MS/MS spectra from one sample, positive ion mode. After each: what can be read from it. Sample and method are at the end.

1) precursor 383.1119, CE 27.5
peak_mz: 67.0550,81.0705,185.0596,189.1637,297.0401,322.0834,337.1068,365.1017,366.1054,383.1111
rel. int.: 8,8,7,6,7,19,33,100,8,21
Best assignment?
Likely formula C21H18O7 ([M+H]+, ion C21H19O7+). Confidence 0.84.
Peak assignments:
67.0550: C5H7+
81.0705: C6H9+
185.0596: C12H9O2+
297.0401: C16H9O6+ (loss of C5H10O)
322.0834: C19H14O5+•
337.1068: C20H17O5+ (loss of CH2O2)
365.1017: C21H17O6+ (loss of H2O)
383.1111: C21H19O7+ (precursor)

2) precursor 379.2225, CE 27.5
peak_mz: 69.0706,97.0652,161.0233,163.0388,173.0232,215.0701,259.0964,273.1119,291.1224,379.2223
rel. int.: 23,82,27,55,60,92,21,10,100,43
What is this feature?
Likely formula C20H30N2O5 ([M+H]+, ion C20H31N2O5+). Confidence 0.89.
Peak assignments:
69.0706: C5H9+
97.0652: C6H9O+
161.0233: C9H5O3+
163.0388: C9H7O3+
291.1224: C16H19O5+ (loss of C4H12N2)
379.2223: C20H31N2O5+ (precursor)

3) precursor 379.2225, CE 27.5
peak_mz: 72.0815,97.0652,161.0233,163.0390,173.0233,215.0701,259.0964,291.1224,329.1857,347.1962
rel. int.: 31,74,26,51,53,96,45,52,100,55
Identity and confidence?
Likely formula C20H30N2O5 ([M+H]+, ion C20H31N2O5+). Confidence 0.86.
Peak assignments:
72.0815: C4H10N+
97.0652: C6H9O+
161.0233: C9H5O3+
163.0390: C9H7O3+
291.1224: C16H19O5+ (loss of C4H12N2)
329.1857: C19H25N2O3+ (loss of CH6O2)
347.1962: C19H27N2O4+ (loss of CH4O)

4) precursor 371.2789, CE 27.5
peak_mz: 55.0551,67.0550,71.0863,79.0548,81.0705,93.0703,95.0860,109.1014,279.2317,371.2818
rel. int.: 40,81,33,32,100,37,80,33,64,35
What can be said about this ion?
Likely formula C21H38O5 ([M+H]+, ion C21H39O5+). Confidence 0.72.
Peak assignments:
55.0551: C4H7+
67.0550: C5H7+
71.0863: C5H11+
79.0548: C6H7+
81.0705: C6H9+
93.0703: C7H9+
95.0860: C7H11+
109.1014: C8H13+
279.2317: C18H31O2+ (loss of C3H8O3)
371.2818: C21H39O5+ (precursor)

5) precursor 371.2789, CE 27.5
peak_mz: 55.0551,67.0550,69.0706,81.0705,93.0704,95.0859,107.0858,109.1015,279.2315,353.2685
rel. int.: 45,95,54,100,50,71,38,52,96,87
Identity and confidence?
Likely formula C21H38O5 ([M+H]+, ion C21H39O5+). Confidence 0.71.
Peak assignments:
55.0551: C4H7+
67.0550: C5H7+
69.0706: C5H9+
81.0705: C6H9+
93.0704: C7H9+
95.0859: C7H11+
107.0858: C8H11+
109.1015: C8H13+
279.2315: C18H31O2+ (loss of C3H8O3)
353.2685: C21H37O4+ (loss of H2O)

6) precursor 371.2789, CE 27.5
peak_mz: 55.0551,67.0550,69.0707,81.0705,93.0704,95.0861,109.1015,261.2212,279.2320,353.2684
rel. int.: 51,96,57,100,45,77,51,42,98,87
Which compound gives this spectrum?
Likely formula C21H38O5 ([M+H]+, ion C21H39O5+). Confidence 0.70.
Peak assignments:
55.0551: C4H7+
67.0550: C5H7+
69.0707: C5H9+
81.0705: C6H9+
93.0704: C7H9+
95.0861: C7H11+
109.1015: C8H13+
261.2212: C18H29O+
279.2320: C18H31O2+ (loss of C3H8O3)
353.2684: C21H37O4+ (loss of H2O)

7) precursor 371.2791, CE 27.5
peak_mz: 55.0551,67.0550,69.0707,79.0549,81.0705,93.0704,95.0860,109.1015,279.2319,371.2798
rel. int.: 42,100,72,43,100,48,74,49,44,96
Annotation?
The ion is C21H39O5+. Confidence 0.99.
Peak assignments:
55.0551: C4H7+
67.0550: C5H7+
69.0707: C5H9+
79.0549: C6H7+
81.0705: C6H9+
93.0704: C7H9+
95.0860: C7H11+
109.1015: C8H13+
279.2319: C18H31O2+ (loss of C3H8O3)
371.2798: C21H39O5+ (precursor)

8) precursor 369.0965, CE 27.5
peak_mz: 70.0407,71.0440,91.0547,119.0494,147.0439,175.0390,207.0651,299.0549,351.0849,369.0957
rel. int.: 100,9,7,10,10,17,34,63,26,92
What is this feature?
Likely formula C20H16O7 ([M+H]+, ion C20H17O7+). Confidence 0.84.
Peak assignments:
91.0547: C7H7+
119.0494: C8H7O+
147.0439: C9H7O2+
175.0390: C10H7O3+
207.0651: C11H11O4+
299.0549: C16H11O6+ (loss of C4H6O)
369.0957: C20H17O7+ (precursor)

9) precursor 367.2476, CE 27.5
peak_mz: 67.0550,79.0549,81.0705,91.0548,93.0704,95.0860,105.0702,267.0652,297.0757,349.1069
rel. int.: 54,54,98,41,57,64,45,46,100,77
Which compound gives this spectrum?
Likely formula C21H34O5 ([M+H]+, ion C21H35O5+). Confidence 0.84.
Peak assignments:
67.0550: C5H7+
79.0549: C6H7+
81.0705: C6H9+
91.0548: C7H7+
93.0704: C7H9+
95.0860: C7H11+
105.0702: C8H9+

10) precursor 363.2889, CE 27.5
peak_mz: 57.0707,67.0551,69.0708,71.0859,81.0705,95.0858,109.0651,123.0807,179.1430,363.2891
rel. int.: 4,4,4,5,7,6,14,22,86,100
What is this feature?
Tentatively methyl 11-(3,4-dimethyl-5-pentylfuran-2-yl)undec-10-enoate, CCCCCc1oc(C=CCCCCCCCCC(=O)OC)c(C)c1C or a related isomer (C23H38O3, [M+H]+). Class: Fatty Acyls. Confidence 0.58.
Possible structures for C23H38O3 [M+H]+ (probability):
methyl 11-(3,4-dimethyl-5-pentylfuran-2-yl)undec-10-enoate, CCCCCc1oc(C=CCCCCCCCCC(=O)OC)c(C)c1C: 58%
none of these: 42%
Peak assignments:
57.0707: C4H9+
67.0551: C5H7+
69.0708: C5H9+
71.0859: C5H11+
81.0705: C6H9+
95.0858: C7H11+
109.0651: C7H9O+
123.0807: C8H11O+
179.1430: C12H19O+
363.2891: C23H39O3+ (precursor)

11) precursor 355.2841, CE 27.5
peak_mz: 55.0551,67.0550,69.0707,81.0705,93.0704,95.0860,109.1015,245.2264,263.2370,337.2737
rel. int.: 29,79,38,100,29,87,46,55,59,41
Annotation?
Likely formula C21H38O4 ([M+H]+, ion C21H39O4+). Confidence 0.97.
Peak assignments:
55.0551: C4H7+
67.0550: C5H7+
69.0707: C5H9+
81.0705: C6H9+
93.0704: C7H9+
95.0860: C7H11+
109.1015: C8H13+
245.2264: C18H29+
263.2370: C18H31O+ (loss of C3H8O3)
337.2737: C21H37O3+ (loss of H2O)

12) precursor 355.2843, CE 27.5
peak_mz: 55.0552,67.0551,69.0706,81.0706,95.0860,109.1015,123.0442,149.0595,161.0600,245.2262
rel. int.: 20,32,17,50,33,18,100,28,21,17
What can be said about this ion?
Small ions: 123.0442 C7H7O2+, 109.1015 C8H13+, 95.0860 C7H11+.

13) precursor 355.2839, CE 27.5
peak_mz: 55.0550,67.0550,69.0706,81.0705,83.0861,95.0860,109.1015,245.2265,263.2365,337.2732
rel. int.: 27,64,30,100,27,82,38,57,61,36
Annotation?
Likely formula C21H38O4 ([M+H]+, ion C21H39O4+). Confidence 0.97.
Peak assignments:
55.0550: C4H7+
67.0550: C5H7+
69.0706: C5H9+
81.0705: C6H9+
83.0861: C6H11+
95.0860: C7H11+
109.1015: C8H13+
245.2265: C18H29+
263.2365: C18H31O+ (loss of C3H8O3)
337.2732: C21H37O3+ (loss of H2O)

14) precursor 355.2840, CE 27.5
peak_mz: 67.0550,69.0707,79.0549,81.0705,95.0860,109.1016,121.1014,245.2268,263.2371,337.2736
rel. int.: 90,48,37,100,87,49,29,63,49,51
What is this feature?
Likely formula C21H38O4 ([M+H]+, ion C21H39O4+). Confidence 0.96.
Peak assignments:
67.0550: C5H7+
69.0707: C5H9+
79.0549: C6H7+
81.0705: C6H9+
95.0860: C7H11+
109.1016: C8H13+
121.1014: C9H13+
245.2268: C18H29+
263.2371: C18H31O+ (loss of C3H8O3)
337.2736: C21H37O3+ (loss of H2O)

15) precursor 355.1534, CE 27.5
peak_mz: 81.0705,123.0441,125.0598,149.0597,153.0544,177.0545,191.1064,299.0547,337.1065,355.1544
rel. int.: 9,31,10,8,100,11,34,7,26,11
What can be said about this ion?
Likely formula C21H22O5 ([M+H]+, ion C21H23O5+). Confidence 0.88.
Possible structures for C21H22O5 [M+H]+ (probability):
1-Methoxyphaseollidin, COc1cc(O)cc2c1C1Oc3c(ccc(O)c3CC=C(C)C)C1CO2: 7%
Eryvarin K, COc1cc2c(cc1O)OC1c3cc(CC=C(C)C)c(O)cc3OCC21: 7%
COc1cc2c(cc1O)C1COc3cc(O)c(CC=C(C)C)cc3C1O2 (in silico): 3%
none of these: 83%
Peak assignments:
81.0705: C6H9+
123.0441: C7H7O2+
125.0598: C7H9O2+
149.0597: C9H9O2+
153.0544: C8H9O3+
177.0545: C10H9O3+
191.1064: C12H15O2+
355.1544: C21H23O5+ (precursor)

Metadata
Study organism: Ormosia hosiei
MS platform: Q Exactive
Title: Reference metabolome of Ormosia hosiei, several tissues, redundant spectra removed
